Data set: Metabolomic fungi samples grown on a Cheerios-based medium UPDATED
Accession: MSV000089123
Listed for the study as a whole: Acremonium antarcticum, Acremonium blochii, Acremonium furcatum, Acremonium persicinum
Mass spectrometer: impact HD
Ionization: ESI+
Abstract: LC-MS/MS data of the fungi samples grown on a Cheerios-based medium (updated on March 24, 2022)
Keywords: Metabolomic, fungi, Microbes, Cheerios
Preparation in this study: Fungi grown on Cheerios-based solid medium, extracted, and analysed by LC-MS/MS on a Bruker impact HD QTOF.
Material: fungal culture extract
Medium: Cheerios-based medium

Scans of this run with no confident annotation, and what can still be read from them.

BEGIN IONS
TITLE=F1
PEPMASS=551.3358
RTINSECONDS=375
243.1024 100 C15H15O3+
549.3373 93
225.0892 87 C15H13O2+
109.1003 80 C8H13+
177.1645 76 C13H21+
245.1160 74 C15H17O3+
153.1271 68 C10H17O+
135.1154 51 C10H15+
107.0843 51 C8H11+
119.0846 49 C9H11+
121.1007 48 C9H13+
248.1284 44
189.0552 40 C11H9O3+
123.1160 35 C9H15+
115.0745 33 C6H11O2+
95.0846 33 C7H11+
199.1127 32
137.0942 31
END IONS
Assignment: Likely formula C34H46O6 ([M+H]+, ion C34H47O6+). Estimated probability 0.74.

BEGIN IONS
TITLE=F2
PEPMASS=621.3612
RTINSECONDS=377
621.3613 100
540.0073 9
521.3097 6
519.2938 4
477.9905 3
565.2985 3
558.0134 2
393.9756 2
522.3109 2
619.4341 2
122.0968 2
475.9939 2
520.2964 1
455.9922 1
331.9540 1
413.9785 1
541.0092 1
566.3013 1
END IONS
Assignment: Losses from the precursor: C4H8 to 565.2985. Fragments with one fitting formula: 122.0968 C8H12N+.

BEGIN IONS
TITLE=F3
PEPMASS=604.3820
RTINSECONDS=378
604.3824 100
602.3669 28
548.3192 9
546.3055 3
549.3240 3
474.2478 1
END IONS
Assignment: Losses from the precursor: C4H8 to 548.3192. Ranked ion formulas (unconfirmed): C32H55NNaO8+ 0.26.

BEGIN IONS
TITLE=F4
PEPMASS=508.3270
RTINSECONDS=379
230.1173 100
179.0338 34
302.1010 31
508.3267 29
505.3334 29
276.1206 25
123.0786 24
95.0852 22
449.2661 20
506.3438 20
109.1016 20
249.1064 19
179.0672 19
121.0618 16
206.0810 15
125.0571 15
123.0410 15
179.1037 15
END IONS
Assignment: Best ion formula, uncertain: C28H46NO7+. This scan alone may not settle the call.

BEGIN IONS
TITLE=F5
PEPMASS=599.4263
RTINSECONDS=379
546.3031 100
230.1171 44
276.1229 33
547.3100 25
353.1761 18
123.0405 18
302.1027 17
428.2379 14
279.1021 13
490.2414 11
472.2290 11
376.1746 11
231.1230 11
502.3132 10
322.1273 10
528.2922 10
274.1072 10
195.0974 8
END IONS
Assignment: Unknown.

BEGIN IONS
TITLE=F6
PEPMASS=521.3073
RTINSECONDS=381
521.3084 100 C27H46NaO8+ (precursor)
123.0807 40
99.0446 33 C5H7O2+
123.1155 32 C9H15+
123.0423 32
251.1258 32
309.2809 31
519.3843 24
97.0641 22 C6H9O+
310.2785 21
163.0754 20 C10H11O2+
519.3427 20
209.0805 18 C11H13O4+
265.1039 18 C12H18NaO5+
279.1183 17 C13H20NaO5+
195.0916 17
264.1176 16
181.0836 16 C8H14NaO3+
END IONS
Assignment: Likely formula C27H46O8 ([M+Na]+, ion C27H46NaO8+). This scan alone may not settle the call. Estimated probability 0.80.

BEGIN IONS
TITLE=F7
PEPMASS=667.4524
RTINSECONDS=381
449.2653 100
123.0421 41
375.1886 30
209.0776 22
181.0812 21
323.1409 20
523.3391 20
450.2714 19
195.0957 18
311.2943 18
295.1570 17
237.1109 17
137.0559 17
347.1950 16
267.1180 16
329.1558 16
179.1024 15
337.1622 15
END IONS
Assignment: Unassigned.

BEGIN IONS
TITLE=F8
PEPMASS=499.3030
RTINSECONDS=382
499.3029 100 C28H44NaO6+ (precursor)
123.0407 6
181.0831 5 C8H14NaO3+
137.0574 4 C6H10NaO2+
223.0910 4
123.0791 3
255.1172 3 C20H15+
195.0978 3 C9H16NaO3+
251.1252 3
121.0621 3 C6H10NaO+
179.1044 3 C9H16NaO2+
443.2437 2
235.1291 2 C12H20NaO3+
179.0669 2 C8H12NaO3+
149.0604 2 C9H9O2+
253.1023 2
193.0829 2 C9H14NaO3+
237.1088 2 C11H18NaO4+
END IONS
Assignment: Best ion formula, uncertain: C28H44NaO6+. This scan alone may not settle the call. Estimated probability 0.71.
